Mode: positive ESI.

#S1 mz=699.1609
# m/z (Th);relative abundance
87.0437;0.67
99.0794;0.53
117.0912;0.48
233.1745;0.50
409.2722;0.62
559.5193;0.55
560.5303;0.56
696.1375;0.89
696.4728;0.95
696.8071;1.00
Small ions: 117.0912 C6H13O2+, 87.0437 C4H7O2+. RT = 10.5 min

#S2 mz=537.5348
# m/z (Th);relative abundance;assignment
281.2958;0.18;C18H37N2+
282.2792;1.00;C18H36NO+
283.2830;0.17;
299.3060;0.19;C18H39N2O+
300.3095;0.05;
537.5353;0.54;precursor
Tentatively N-[2-(hexadecanoylamino)ethyl]hexadecanamide, CCCCCCCCCCCCCCCC(=O)NCCNC(=O)CCCCCCCCCCCCCCC or a related isomer (C34H68N2O2, [M+H]+). Class: Fatty Acyls. RT = 10.5 min.
Structure candidates for C34H68N2O2 [M+H]+, most likely first: N-[2-(hexadecanoylamino)ethyl]hexadecanamide, CCCCCCCCCCCCCCCC(=O)NCCNC(=O)CCCCCCCCCCCCCCC (0.68) | other (0.32)

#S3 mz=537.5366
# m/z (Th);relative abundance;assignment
281.2952;0.19;C18H37N2+
282.2801;1.00;C18H36NO+
283.2836;0.19;
299.3058;0.21;C18H39N2O+
300.3103;0.04;
537.5353;0.84;precursor
Tentatively N-[2-(hexadecanoylamino)ethyl]hexadecanamide, CCCCCCCCCCCCCCCC(=O)NCCNC(=O)CCCCCCCCCCCCCCC or a related isomer (C34H68N2O2, [M+H]+). Class: Fatty Acyls. RT = 10.5 min.
Structure candidates for C34H68N2O2 [M+H]+, most likely first: N-[2-(hexadecanoylamino)ethyl]hexadecanamide, CCCCCCCCCCCCCCCC(=O)NCCNC(=O)CCCCCCCCCCCCCCC (0.68) | other (0.32)

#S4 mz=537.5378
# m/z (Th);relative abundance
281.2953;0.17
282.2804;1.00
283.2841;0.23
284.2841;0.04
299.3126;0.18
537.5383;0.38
Tentative composition C34H69N2O2+. RT = 10.4 min

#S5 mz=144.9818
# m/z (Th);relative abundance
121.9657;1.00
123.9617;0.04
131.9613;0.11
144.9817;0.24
Likely inorganic or metal-containing ion. RT = 11.0 min

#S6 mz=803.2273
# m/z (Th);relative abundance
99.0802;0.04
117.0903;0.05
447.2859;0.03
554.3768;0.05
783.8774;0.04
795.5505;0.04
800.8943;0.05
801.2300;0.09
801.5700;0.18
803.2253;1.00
Small ions: 99.0802 C6H11O+. RT = 10.4 min

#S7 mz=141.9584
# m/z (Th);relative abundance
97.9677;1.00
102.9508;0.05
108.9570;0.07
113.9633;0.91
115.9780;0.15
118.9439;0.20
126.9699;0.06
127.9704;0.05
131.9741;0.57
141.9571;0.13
Likely inorganic or metal-containing ion. RT = 11.2 min

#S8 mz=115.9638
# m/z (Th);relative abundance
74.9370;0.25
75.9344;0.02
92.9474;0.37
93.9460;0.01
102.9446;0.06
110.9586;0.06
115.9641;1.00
Likely inorganic or metal-containing ion. RT = 11.1 min

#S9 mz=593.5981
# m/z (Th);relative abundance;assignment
309.3203;0.09;
310.2716;0.07;
310.3115;1.00;C20H40NO+
311.3136;0.17;
327.3351;0.18;
337.1075;0.04;
525.2908;0.04;
590.3542;0.05;
590.4108;0.06;
593.5968;0.40;precursor
Tentatively CCCCCCCCCCCCCCCCCC(=O)NCCNC(=O)CCCCCCCCCCCCCCCCC or a related isomer (C38H76N2O2, [M+H]+). This scan alone may not settle the call. RT = 10.9 min.
Structure candidates for C38H76N2O2 [M+H]+, most likely first: CCCCCCCCCCCCCCCCCC(=O)NCCNC(=O)CCCCCCCCCCCCCCCCC (0.62) | CC(C)CCCCCCCCCCCCCCC(=O)NCCNC(=O)CCCCCCCCCCCCCCC(C)C (0.05) | other (0.33)

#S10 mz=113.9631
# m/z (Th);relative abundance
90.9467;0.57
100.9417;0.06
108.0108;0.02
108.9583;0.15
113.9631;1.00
Likely inorganic or metal-containing ion. RT = 11.1 min

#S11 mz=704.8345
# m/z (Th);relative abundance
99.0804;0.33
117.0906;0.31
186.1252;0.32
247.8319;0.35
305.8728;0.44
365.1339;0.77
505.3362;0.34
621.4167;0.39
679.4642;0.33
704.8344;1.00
Small ions: 117.0906 C6H13O2+, 99.0804 C6H11O+. RT = 10.6 min

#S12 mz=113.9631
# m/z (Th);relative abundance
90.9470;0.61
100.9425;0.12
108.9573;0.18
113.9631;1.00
Likely inorganic or metal-containing ion. This scan alone may not settle the call. RT = 11.2 min

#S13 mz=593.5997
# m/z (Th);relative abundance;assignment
282.2883;0.04;
309.3243;0.13;
310.3105;1.00;C20H40NO+
311.3124;0.15;
327.3395;0.23;
328.3417;0.06;
590.7310;0.09;
591.3972;0.06;
593.6010;0.45;precursor
Tentatively CCCCCCCCCCCCCCCCCC(=O)NCCNC(=O)CCCCCCCCCCCCCCCCC or a related isomer (C38H76N2O2, [M+H]+). This scan alone may not settle the call. RT = 10.9 min.
Structure candidates for C38H76N2O2 [M+H]+, most likely first: CCCCCCCCCCCCCCCCCC(=O)NCCNC(=O)CCCCCCCCCCCCCCCCC (0.66) | CC(C)CCCCCCCCCCCCCCC(=O)NCCNC(=O)CCCCCCCCCCCCCCC(C)C (0.06) | other (0.28)

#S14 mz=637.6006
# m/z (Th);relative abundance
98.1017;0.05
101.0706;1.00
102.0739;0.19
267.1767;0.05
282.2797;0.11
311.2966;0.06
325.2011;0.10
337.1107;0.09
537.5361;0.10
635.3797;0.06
Likely inorganic or metal-containing ion. This scan alone may not settle the call. RT = 10.5 min

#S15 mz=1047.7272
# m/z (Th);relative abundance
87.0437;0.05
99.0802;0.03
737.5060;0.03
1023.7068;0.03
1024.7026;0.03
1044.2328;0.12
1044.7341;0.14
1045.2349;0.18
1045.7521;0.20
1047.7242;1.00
Small ions: 99.0802 C6H11O+, 87.0437 C4H7O2+. RT = 10.5 min

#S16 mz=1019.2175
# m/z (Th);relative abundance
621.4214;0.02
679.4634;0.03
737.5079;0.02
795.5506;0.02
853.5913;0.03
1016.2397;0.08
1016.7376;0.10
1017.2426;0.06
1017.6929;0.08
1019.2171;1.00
Unknown. RT = 10.3 min

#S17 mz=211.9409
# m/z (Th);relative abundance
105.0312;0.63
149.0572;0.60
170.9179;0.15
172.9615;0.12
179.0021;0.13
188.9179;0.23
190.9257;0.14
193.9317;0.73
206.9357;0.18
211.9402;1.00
Likely inorganic or metal-containing ion. RT = 11.2 min

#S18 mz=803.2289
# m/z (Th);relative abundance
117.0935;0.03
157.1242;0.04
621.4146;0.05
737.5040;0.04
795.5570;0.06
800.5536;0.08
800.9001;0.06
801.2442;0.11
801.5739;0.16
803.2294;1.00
Not annotated. RT = 10.3 min

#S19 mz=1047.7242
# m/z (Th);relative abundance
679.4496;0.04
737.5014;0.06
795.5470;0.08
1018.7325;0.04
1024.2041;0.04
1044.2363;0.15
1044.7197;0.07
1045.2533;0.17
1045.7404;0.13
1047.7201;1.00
Unknown. RT = 10.5 min

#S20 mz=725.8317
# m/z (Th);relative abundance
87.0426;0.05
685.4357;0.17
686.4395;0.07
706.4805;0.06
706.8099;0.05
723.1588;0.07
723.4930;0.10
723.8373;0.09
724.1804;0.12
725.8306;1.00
No confident match or formula. RT = 10.8 min

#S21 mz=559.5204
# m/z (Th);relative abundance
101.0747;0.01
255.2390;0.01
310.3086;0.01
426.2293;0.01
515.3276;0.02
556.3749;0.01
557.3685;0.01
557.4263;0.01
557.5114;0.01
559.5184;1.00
Likely inorganic or metal-containing ion. This scan alone may not settle the call. RT = 10.4 min

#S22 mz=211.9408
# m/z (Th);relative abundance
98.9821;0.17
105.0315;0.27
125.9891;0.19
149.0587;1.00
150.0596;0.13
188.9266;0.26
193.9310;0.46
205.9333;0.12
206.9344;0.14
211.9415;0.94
Tentative composition C3H3NO6PS+. This scan alone may not settle the call. Much of the strong signal is not assigned to this ion. RT = 11.2 min

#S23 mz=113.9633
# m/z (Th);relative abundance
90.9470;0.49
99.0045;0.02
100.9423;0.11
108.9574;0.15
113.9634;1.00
Likely inorganic or metal-containing ion. RT = 11.1 min

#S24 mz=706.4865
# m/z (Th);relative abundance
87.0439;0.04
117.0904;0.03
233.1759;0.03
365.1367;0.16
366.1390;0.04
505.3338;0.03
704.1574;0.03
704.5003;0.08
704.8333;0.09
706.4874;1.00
Small ions: 87.0439 C4H7O2+. RT = 10.5 min

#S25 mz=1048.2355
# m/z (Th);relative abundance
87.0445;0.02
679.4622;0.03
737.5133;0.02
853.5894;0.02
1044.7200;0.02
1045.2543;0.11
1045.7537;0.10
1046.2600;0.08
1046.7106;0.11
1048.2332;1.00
Small ions: 87.0445 C4H7O2+. RT = 10.6 min

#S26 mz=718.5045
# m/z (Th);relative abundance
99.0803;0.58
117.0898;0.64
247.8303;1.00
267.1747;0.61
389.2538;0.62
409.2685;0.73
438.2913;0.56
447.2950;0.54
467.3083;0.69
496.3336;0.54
Small ions: 99.0803 C6H11O+. RT = 10.9 min

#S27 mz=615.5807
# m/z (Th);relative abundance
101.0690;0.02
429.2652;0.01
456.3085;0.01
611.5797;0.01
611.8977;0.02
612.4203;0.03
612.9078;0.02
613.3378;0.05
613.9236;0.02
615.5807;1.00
Tentative composition C38H76N2NaO2+. This ion alone may not settle the call. RT = 10.8 min

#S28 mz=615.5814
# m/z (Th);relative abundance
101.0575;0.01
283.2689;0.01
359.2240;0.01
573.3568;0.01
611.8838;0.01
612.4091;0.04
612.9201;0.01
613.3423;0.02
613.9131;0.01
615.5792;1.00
Tentative composition C38H76N2NaO2+. This ion alone may not settle the call. RT = 10.9 min

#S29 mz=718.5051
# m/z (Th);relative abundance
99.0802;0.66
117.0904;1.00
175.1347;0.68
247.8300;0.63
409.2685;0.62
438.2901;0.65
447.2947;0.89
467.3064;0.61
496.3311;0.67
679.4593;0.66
Small ions: 99.0802 C6H11O+. RT = 10.9 min

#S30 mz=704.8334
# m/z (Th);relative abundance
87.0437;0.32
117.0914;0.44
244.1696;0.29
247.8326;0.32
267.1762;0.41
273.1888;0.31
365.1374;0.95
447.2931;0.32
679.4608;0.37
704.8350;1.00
Small ions: 117.0914 C6H13O2+, 87.0437 C4H7O2+. RT = 10.6 min

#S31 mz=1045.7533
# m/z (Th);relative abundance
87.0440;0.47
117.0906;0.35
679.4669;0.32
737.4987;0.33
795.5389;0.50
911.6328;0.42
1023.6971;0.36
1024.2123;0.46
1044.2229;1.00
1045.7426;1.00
Small ions: 117.0906 C6H13O2+, 87.0440 C4H7O2+. RT = 10.5 min

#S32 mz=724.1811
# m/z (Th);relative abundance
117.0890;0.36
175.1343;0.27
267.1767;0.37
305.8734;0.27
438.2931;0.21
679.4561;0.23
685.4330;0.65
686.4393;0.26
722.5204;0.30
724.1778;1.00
No annotation. RT = 10.8 min

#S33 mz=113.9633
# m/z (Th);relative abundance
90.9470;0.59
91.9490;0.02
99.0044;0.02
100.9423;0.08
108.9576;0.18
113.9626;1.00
Likely inorganic or metal-containing ion. RT = 11.1 min

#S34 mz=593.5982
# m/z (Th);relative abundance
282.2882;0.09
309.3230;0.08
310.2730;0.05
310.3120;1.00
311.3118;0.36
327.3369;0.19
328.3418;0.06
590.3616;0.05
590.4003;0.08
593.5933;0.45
Ion formula C38H77N2O2+; adduct and structure open. This scan alone may not settle the call. RT = 10.9 min

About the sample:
Species: Homo sapiens
Mass spectrometer: maXis
Sample: material: feces
Project: Danone fermentation study
